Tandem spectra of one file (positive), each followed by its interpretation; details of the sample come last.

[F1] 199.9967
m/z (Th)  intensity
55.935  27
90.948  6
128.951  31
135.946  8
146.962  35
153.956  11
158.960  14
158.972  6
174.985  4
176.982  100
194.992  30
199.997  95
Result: Likely inorganic or metal-containing ion. Estimated probability 0.80. RT 700 s.

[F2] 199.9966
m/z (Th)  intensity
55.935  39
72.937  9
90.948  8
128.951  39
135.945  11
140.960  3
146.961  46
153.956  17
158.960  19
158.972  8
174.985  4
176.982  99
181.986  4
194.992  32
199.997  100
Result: Likely inorganic or metal-containing ion. Estimated probability 0.80. RT 725 s.

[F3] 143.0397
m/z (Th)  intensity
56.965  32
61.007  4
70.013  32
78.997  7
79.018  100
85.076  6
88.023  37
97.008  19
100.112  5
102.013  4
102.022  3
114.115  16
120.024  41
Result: Unknown. RT 728 s.

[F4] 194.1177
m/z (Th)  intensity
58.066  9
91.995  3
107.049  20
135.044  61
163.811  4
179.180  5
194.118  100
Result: Ion C11H16NO2+, likely [M]+ of C11H16NO2; structure open. Estimated probability 0.86. RT 736 s.
Assigned peaks: m/z 58.066 C3H8N+ loss of C8H8O2; m/z 107.049 C7H7O+ loss of C4H9NO; m/z 135.044 C8H7O2+ loss of C3H9N; m/z 194.118 C11H16NO2+ (precursor)
Candidates for C11H16NO2 [M]+, with the chance of each: 0.52 (4-carboxyphenyl)methyl-trimethylazanium, C[N+](C)(C)Cc1ccc(C(=O)O)cc1; 0.06 (3-carboxyphenyl)methyl-trimethylazanium, C[N+](C)(C)Cc1cccc(C(=O)O)c1; 0.42 none of these

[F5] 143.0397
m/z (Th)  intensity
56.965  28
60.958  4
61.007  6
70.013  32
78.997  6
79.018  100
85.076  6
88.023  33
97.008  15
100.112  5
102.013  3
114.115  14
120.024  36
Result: Unassigned. RT 761 s.

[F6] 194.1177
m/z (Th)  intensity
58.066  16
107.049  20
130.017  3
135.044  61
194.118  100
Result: Ion C11H16NO2+, likely [M]+ of C11H16NO2; structure open. Estimated probability 0.87. RT 762 s.
Assigned peaks: m/z 58.066 C3H8N+ loss of C8H8O2; m/z 107.049 C7H7O+ loss of C4H9NO; m/z 135.044 C8H7O2+ loss of C3H9N; m/z 194.118 C11H16NO2+ (precursor)
Candidates for C11H16NO2 [M]+, with the chance of each: 0.52 (4-carboxyphenyl)methyl-trimethylazanium, C[N+](C)(C)Cc1ccc(C(=O)O)cc1; 0.06 (3-carboxyphenyl)methyl-trimethylazanium, C[N+](C)(C)Cc1cccc(C(=O)O)c1; 0.42 none of these

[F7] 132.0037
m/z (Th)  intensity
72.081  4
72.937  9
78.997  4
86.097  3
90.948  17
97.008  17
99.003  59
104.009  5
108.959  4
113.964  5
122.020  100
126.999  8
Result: Likely magnesium adduct ion: MgC4H5O2Na+. This scan alone may not settle the call. Estimated probability 0.92. RT 798 s.

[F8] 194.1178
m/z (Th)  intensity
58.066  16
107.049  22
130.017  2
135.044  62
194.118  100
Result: Ion C11H16NO2+, likely [M]+ of C11H16NO2; structure open. Estimated probability 0.88. RT 803 s.
Assigned peaks: m/z 58.066 C3H8N+ loss of C8H8O2; m/z 107.049 C7H7O+ loss of C4H9NO; m/z 135.044 C8H7O2+ loss of C3H9N; m/z 194.118 C11H16NO2+ (precursor)
Candidates for C11H16NO2 [M]+, with the chance of each: 0.52 (4-carboxyphenyl)methyl-trimethylazanium, C[N+](C)(C)Cc1ccc(C(=O)O)cc1; 0.06 (3-carboxyphenyl)methyl-trimethylazanium, C[N+](C)(C)Cc1cccc(C(=O)O)c1; 0.42 none of these

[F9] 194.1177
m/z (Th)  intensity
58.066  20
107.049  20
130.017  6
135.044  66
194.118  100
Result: Ion C11H16NO2+, likely [M]+ of C11H16NO2; structure open. Estimated probability 0.87. RT 837 s.
Assigned peaks: m/z 58.066 C3H8N+ loss of C8H8O2; m/z 107.049 C7H7O+ loss of C4H9NO; m/z 135.044 C8H7O2+ loss of C3H9N; m/z 194.118 C11H16NO2+ (precursor)
Candidates for C11H16NO2 [M]+, with the chance of each: 0.52 (4-carboxyphenyl)methyl-trimethylazanium, C[N+](C)(C)Cc1ccc(C(=O)O)cc1; 0.06 (3-carboxyphenyl)methyl-trimethylazanium, C[N+](C)(C)Cc1cccc(C(=O)O)c1; 0.42 none of these

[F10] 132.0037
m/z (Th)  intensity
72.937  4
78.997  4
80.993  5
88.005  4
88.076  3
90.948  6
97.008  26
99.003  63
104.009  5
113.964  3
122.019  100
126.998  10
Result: Likely magnesium adduct ion: MgC4H5O2Na+. This scan alone may not settle the call. Estimated probability 0.92. RT 871 s.

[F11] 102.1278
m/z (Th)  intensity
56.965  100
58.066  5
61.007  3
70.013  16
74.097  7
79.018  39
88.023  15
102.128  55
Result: Ion formula probably C6H16N+. This spectrum alone may not be enough to confirm it. Much of the strong signal is not assigned to this ion. RT 874 s.

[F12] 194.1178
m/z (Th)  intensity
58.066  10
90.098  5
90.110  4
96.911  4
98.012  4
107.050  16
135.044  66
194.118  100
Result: Ion C11H16NO2+, likely [M]+ of C11H16NO2; structure open. Estimated probability 0.86. RT 887 s.
Assigned peaks: m/z 58.066 C3H8N+ loss of C8H8O2; m/z 107.050 C7H7O+ loss of C4H9NO; m/z 135.044 C8H7O2+ loss of C3H9N; m/z 194.118 C11H16NO2+ (precursor)
Candidates for C11H16NO2 [M]+, with the chance of each: 0.51 (4-carboxyphenyl)methyl-trimethylazanium, C[N+](C)(C)Cc1ccc(C(=O)O)cc1; 0.06 (3-carboxyphenyl)methyl-trimethylazanium, C[N+](C)(C)Cc1cccc(C(=O)O)c1; 0.43 none of these

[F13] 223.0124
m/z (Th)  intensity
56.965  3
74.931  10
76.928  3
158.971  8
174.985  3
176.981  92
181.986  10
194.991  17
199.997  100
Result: Likely metal adduct ion. Estimated probability 0.66. RT 910 s.

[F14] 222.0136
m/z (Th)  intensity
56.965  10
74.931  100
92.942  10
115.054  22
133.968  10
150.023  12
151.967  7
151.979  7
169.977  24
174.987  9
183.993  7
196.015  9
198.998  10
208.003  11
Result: Likely inorganic or metal-containing ion. Estimated probability 0.80. RT 912 s.

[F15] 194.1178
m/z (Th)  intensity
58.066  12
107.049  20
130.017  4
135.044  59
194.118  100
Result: Ion C11H16NO2+, likely [M]+ of C11H16NO2; structure open. Estimated probability 0.87. RT 924 s.
Assigned peaks: m/z 58.066 C3H8N+ loss of C8H8O2; m/z 107.049 C7H7O+ loss of C4H9NO; m/z 135.044 C8H7O2+ loss of C3H9N; m/z 194.118 C11H16NO2+ (precursor)
Candidates for C11H16NO2 [M]+, with the chance of each: 0.52 (4-carboxyphenyl)methyl-trimethylazanium, C[N+](C)(C)Cc1ccc(C(=O)O)cc1; 0.06 (3-carboxyphenyl)methyl-trimethylazanium, C[N+](C)(C)Cc1cccc(C(=O)O)c1; 0.42 none of these

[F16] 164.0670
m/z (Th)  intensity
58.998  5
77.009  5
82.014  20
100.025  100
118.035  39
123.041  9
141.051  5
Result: Likely magnesium adduct ion: MgC6H10N3O+. Estimated probability 0.56. RT 942 s.

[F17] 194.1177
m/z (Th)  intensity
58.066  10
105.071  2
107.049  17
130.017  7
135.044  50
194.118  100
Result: Ion C11H16NO2+, likely [M]+ of C11H16NO2; structure open. Estimated probability 0.86. RT 957 s.
Assigned peaks: m/z 58.066 C3H8N+ loss of C8H8O2; m/z 107.049 C7H7O+ loss of C4H9NO; m/z 135.044 C8H7O2+ loss of C3H9N; m/z 194.118 C11H16NO2+ (precursor)
Candidates for C11H16NO2 [M]+, with the chance of each: 0.51 (4-carboxyphenyl)methyl-trimethylazanium, C[N+](C)(C)Cc1ccc(C(=O)O)cc1; 0.06 (3-carboxyphenyl)methyl-trimethylazanium, C[N+](C)(C)Cc1cccc(C(=O)O)c1; 0.43 none of these

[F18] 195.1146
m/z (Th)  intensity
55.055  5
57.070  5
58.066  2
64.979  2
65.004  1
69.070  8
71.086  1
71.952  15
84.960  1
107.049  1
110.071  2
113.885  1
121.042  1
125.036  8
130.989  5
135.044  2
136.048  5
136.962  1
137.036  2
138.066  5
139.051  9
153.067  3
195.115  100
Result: Ion formula probably C8H20O3P+. This spectrum alone may not be enough to confirm it. Estimated probability 0.83. RT 968 s.
Assigned peaks: m/z 55.055 C4H7+ loss of C4H13O3P; m/z 57.070 C4H9+ loss of C4H11O3P; m/z 69.070 C5H9+ loss of C3H11O3P; m/z 71.086 C5H11+ loss of C3H9O3P; m/z 125.036 C3H10O3P+ loss of C5H10; m/z 137.036 C4H10O3P+ loss of C4H10; m/z 139.051 C4H12O3P+ loss of C4H8; m/z 153.067 C5H14O3P+ loss of C3H6; m/z 195.115 C8H20O3P+ (precursor)
Candidates for C8H19O3P [M+H]+, with the chance of each: 0.19 Octylphosphonic acid, CCCCCCCCP(=O)(O)O; 0.81 none of these

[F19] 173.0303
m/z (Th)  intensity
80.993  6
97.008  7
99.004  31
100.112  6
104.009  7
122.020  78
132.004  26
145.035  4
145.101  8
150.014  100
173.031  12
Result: No annotation. RT 980 s.

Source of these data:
Species: Camellia sinensis
Instrument: Thermo Q-Exactive Focus
Study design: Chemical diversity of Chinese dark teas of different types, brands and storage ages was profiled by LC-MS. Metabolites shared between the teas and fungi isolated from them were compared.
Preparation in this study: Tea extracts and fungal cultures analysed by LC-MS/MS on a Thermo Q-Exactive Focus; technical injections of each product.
Material: dark tea leaves
Title: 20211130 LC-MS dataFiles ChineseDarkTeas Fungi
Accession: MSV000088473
